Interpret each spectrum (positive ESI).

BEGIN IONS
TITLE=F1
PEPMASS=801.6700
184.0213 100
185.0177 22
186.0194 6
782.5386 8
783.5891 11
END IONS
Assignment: Tentative composition C46H92N2O6P+. What was isolated is the M+2 isotope of that ion. tR 1343 s.

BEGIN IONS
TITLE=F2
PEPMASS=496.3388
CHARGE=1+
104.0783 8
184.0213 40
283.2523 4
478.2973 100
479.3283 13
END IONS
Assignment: Composition C24H51NO7P+; not identified further. This scan alone may not settle the call. Much of the strong signal is not assigned to this ion. tR 501 s.

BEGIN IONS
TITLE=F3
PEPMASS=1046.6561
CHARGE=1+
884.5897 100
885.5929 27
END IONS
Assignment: Tentatively iGb3Cer d18:1/16:0, CCCCCCCCCCCCCC=CC(O)C(COC1OC(CO)C(OC2OC(CO)C(O)C(OC3OC(CO)C(O)C(O)C3O)C2O)C(O)C1O)NC(=O)CCCCCCCCCCCCCCC or a related isomer (C52H97NO18, [M+Na]+). Likely class: Sphingolipids. This ion alone may not settle the call. Estimated probability 0.52. tR 1049 s.

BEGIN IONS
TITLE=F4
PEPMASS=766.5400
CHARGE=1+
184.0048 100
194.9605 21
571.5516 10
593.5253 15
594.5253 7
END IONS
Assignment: Tentative composition C40H79NO10P+. What was isolated is the M+2 isotope of that ion. tR 952 s.

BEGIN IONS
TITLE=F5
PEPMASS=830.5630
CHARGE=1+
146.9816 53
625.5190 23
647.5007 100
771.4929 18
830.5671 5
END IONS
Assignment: C46H82NNaO8P+; most likely C46H82NO8P as [M+Na]+. No structure assigned. Likely class: Glycerophospholipids. Estimated probability 0.78. tR 1113 s.
Annotated peaks: 146.9816 C2H5NaO4P+ | 625.5190 C41H69O4+ | 771.4929 C43H73NaO8P+ (loss of C3H9N) | 830.5671 precursor

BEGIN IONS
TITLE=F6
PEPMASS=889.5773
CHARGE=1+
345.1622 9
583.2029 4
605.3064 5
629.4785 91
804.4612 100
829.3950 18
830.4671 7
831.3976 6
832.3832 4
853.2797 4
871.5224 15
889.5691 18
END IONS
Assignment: Tentative composition C47H86O13P+. This scan alone may not settle the call. Much of the strong signal is not assigned to this ion. tR 1063 s.

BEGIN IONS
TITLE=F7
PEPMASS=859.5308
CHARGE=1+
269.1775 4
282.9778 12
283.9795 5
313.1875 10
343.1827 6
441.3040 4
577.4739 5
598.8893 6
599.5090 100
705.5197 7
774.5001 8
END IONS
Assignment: Tentative composition C45H80O13P+. tR 889 s.

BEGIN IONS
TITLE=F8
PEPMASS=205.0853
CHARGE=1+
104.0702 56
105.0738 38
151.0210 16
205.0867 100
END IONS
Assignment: Tentative composition C12H13O3+. This scan alone may not settle the call. tR 1828 s.

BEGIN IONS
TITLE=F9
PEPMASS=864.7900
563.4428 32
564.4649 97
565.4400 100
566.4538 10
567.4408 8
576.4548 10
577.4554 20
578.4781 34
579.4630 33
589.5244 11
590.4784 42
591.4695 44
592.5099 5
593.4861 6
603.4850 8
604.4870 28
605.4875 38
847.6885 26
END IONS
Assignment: Tentative composition C54H104NO6+. What was isolated is the M+2 isotope of that ion. tR 1660 s.

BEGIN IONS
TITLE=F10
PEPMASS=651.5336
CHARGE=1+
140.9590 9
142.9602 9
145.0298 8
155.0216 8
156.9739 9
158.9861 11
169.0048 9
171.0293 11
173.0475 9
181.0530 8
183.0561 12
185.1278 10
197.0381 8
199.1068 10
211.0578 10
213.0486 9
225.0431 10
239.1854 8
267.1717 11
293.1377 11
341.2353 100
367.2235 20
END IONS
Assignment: Composition C43H71O4+; not identified further. This scan alone may not settle the call. Much of the strong signal is not assigned to this ion. tR 985 s.

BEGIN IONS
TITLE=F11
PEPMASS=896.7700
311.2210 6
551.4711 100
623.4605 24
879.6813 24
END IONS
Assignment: Tentative composition C57H102NO6+. Estimated probability 0.64. tR 1633 s.
Annotated peaks: 311.2210 C18H31O4+ | 551.4711 C37H61NO2+•

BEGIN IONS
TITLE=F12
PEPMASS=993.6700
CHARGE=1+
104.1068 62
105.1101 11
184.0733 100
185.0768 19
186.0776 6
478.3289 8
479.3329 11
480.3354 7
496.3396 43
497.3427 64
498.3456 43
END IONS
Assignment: Tentative composition C48H101N2O14P2+. What was isolated is the M+2 isotope of that ion. Estimated probability 0.51. tR 446 s.

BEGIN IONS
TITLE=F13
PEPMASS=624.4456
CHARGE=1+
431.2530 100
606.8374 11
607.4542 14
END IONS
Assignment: Composition C35H62NO8+; not identified further. This scan alone may not settle the call. tR 582 s.

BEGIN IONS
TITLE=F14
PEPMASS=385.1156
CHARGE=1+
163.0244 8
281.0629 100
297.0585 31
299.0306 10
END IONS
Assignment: Reads as siloxane background ion. This scan alone may not settle the call. Estimated probability 0.93. tR 899 s.

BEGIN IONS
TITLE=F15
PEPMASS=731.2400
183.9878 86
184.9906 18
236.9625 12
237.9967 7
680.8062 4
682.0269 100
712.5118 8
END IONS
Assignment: Tentative composition C36H45BrN4NaO6+. tR 1100 s.

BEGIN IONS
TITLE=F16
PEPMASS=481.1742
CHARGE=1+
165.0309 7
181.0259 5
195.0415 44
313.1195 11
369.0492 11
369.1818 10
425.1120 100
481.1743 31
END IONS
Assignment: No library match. Candidate ion formulas, none certain: C24H30N2NaO5S+ (100% of fragment height). Precursor loses C4H8 to 425.1120. tR 326 s.

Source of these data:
Organism or sample type: Homo sapiens
Instrument: LTQ Velos ETD
Method: LC-MS/MS lipidomics, positive mode
Material: blood plasma
Clinical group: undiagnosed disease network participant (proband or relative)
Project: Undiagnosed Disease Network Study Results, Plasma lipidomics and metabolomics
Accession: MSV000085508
